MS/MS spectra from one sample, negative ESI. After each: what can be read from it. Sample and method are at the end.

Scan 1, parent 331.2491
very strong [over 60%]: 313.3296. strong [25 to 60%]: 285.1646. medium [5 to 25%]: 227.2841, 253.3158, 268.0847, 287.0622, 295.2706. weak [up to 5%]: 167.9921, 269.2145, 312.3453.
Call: Best ion formula, uncertain: C18H35O5-. Another ion of the same compound would help confirm this. Much of the strong signal is not assigned to this ion. Eluted at 90.3 min. Collision energy 35.

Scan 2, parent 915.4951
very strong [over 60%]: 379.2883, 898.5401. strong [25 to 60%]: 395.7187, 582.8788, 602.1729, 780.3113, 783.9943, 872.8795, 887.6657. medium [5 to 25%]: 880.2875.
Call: Best ion formula, uncertain: C46H75O18-. Another ion of the same compound would help confirm this. Much of the strong signal is not assigned to this ion. Eluted at 90.8 min. Collision energy 35.

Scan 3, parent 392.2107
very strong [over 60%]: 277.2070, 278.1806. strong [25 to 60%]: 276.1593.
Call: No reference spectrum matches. Candidate ion formulas, none certain: C18H34NO6S- (score 0.51, explains 88%). The first would be C18H35NO6S as [M-H]-. Under C18H34NO6S-: fragment formulas: 278.1806 C13H28NO3S-, 276.1593 C16H22NO3-. Eluted at 89.5 min. Collision energy 35.

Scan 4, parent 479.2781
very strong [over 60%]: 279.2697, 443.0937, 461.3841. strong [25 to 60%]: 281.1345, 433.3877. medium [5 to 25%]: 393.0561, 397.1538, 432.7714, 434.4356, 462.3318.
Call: Best ion formula, uncertain: C23H44O8P-. Much of the strong signal is not assigned to this ion. Eluted at 89.3 min. Collision energy 35.

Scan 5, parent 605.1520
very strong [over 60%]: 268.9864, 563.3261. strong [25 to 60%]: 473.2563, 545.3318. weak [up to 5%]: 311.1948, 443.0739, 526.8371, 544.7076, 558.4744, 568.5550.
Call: Best ion formula, uncertain: C28H29O15-. A better scan would help confirm this. Much of the strong signal is not assigned to this ion. Eluted at 91.1 min. Collision energy 35.

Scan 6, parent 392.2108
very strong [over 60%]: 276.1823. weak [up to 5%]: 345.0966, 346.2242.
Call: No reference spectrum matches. Candidate ion formulas, none certain: C18H34NO6S- (score 0.34, explains 67%). Eluted at 88.8 min. Collision energy 35.

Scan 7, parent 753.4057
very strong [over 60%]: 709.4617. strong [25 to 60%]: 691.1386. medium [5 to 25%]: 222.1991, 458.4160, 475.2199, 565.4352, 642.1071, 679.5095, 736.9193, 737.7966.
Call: Best ion formula, uncertain: C39H61O14-. Much of the strong signal is not assigned to this ion. Eluted at 90.1 min. Collision energy 35.

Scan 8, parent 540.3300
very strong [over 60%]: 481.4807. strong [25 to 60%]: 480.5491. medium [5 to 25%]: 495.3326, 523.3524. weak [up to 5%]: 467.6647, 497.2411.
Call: Best ion formula, uncertain: C25H51NO9P-. Much of the strong signal is not assigned to this ion. Eluted at 89.4 min. Collision energy 35.

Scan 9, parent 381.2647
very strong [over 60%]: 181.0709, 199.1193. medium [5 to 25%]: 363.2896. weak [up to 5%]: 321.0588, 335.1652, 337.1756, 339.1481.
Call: Composition C22H37O5-; not identified further. A better scan would help confirm this. Much of the strong signal is not assigned to this ion. Eluted at 90.1 min. Collision energy 35.

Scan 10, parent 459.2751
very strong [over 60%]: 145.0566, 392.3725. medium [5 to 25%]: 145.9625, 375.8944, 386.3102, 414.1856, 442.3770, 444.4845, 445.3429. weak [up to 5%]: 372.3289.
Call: Best ion formula, uncertain: C27H39O6-. A better scan would help confirm this. Much of the strong signal is not assigned to this ion. Eluted at 89.8 min. Collision energy 35.

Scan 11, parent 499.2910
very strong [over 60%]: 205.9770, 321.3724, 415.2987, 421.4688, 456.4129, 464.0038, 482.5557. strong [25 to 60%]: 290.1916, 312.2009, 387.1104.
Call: Best ion formula, uncertain: C26H43O9-. Much of the strong signal is not assigned to this ion. Eluted at 88.9 min. Collision energy 35.

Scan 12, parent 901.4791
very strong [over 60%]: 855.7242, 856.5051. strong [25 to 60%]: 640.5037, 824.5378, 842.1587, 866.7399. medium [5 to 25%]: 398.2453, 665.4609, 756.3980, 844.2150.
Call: Best ion formula, uncertain: C45H73O18-. A better scan would help confirm this. Much of the strong signal is not assigned to this ion. Eluted at 89.0 min. Collision energy 35.

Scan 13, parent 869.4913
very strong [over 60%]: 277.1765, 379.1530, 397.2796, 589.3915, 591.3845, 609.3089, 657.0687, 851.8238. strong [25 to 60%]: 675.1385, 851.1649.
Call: Best ion formula, uncertain: C45H73O16-. A better scan would help confirm this. Eluted at 90.8 min. Collision energy 35.

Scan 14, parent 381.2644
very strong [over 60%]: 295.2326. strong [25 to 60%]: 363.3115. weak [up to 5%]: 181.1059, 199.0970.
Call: Best ion formula, uncertain: C22H37O5-. Much of the strong signal is not assigned to this ion. Eluted at 89.3 min. Collision energy 35.

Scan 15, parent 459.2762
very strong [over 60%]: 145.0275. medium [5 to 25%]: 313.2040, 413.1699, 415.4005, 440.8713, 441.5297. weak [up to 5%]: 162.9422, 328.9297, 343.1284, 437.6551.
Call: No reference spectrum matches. Candidate ion formulas, none certain: C28H35N4O2- (score 0.09, explains 32%). Eluted at 89.5 min. Collision energy 35.

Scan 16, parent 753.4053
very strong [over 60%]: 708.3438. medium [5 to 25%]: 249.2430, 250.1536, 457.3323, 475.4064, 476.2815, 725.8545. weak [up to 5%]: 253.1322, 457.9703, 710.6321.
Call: Best ion formula, uncertain: C39H61O14-. A better scan would help confirm this. Much of the strong signal is not assigned to this ion. Eluted at 89.9 min. Collision energy 35.

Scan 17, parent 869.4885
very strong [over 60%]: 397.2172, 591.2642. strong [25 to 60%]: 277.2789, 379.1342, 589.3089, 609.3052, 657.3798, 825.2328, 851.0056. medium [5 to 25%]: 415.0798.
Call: Best ion formula, uncertain: C45H73O16-. A better scan would help confirm this. Eluted at 90.8 min. Collision energy 35.

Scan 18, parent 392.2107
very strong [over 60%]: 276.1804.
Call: Best ion formula, uncertain: C18H34NO6S-. Eluted at 89.4 min. Collision energy 35.
Assigned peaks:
  m/z 276.1804 C17H26NS-

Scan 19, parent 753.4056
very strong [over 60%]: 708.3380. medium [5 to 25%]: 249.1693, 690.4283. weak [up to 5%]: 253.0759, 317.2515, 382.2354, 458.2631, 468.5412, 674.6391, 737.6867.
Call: Best ion formula, uncertain: C39H61O14-. A better scan would help confirm this. Eluted at 89.9 min. Collision energy 35.

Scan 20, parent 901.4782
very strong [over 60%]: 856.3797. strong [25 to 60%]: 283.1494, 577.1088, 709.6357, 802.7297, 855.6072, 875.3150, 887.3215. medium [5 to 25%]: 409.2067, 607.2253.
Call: Best ion formula, uncertain: C45H73O18-. A better scan would help confirm this. Much of the strong signal is not assigned to this ion. Eluted at 89.0 min. Collision energy 35.

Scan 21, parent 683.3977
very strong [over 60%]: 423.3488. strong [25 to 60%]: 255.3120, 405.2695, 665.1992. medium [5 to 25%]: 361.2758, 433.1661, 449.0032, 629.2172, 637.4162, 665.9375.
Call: Best ion formula, uncertain: C36H59O12-. A better scan would help confirm this. Eluted at 89.6 min. Collision energy 35.

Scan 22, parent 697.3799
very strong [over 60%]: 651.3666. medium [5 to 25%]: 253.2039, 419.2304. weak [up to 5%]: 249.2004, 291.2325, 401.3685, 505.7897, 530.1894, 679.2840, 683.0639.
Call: Best ion formula, uncertain: C36H57O13-. Eluted at 88.9 min. Collision energy 35.

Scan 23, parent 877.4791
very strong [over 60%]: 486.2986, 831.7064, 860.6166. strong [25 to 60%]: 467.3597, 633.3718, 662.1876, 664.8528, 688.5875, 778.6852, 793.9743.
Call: Best ion formula, uncertain: C43H73O18-. Much of the strong signal is not assigned to this ion. Eluted at 90.0 min. Collision energy 35.

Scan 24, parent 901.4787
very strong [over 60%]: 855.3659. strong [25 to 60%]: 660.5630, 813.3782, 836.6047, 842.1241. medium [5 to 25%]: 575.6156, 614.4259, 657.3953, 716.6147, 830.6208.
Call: Best ion formula, uncertain: C45H73O18-. A better scan would help confirm this. Much of the strong signal is not assigned to this ion. Eluted at 88.9 min. Collision energy 35.

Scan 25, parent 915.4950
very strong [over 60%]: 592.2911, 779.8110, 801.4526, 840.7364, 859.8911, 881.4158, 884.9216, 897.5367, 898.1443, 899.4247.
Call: Best ion formula, uncertain: C46H75O18-. Another ion of the same compound would help confirm this. Much of the strong signal is not assigned to this ion. Eluted at 90.8 min. Collision energy 35.

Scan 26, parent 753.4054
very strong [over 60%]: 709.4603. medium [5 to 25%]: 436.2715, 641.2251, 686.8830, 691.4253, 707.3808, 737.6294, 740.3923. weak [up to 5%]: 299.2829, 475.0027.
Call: Best ion formula, uncertain: C39H61O14-. A better scan would help confirm this. Much of the strong signal is not assigned to this ion. Eluted at 90.1 min. Collision energy 35.

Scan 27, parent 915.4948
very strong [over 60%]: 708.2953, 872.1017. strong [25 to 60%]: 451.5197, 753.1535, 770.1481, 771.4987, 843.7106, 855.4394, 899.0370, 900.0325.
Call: Best ion formula, uncertain: C46H75O18-. Much of the strong signal is not assigned to this ion. Eluted at 91.0 min. Collision energy 35.

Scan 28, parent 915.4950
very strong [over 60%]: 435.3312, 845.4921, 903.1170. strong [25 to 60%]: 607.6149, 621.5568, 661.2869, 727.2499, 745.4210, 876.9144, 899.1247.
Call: Best ion formula, uncertain: C46H75O18-. Another ion of the same compound would help confirm this. Eluted at 91.0 min. Collision energy 35.

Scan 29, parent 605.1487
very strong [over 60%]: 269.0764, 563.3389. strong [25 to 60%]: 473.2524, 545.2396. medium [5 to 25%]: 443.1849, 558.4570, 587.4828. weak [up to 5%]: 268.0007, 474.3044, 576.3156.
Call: Best ion formula, uncertain: C28H29O15-. A better scan would help confirm this. Much of the strong signal is not assigned to this ion. Eluted at 90.3 min. Collision energy 35.

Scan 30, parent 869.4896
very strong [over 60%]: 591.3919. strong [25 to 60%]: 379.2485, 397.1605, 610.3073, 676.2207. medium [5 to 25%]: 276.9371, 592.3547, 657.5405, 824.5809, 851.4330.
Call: Best ion formula, uncertain: C45H73O16-. Eluted at 90.9 min. Collision energy 35.

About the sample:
Listed for the study as a whole: Petroselinum crispum, blank sample
Mass spectrometer: LTQ-FT (Thermo Fisher Scientific)
This injection: treatment: cultivation shelf grown; cultivar: Paramount; tissue: shoot; organism: Petroselinum crispum
Project: LC-MS analysis of parsley
Repository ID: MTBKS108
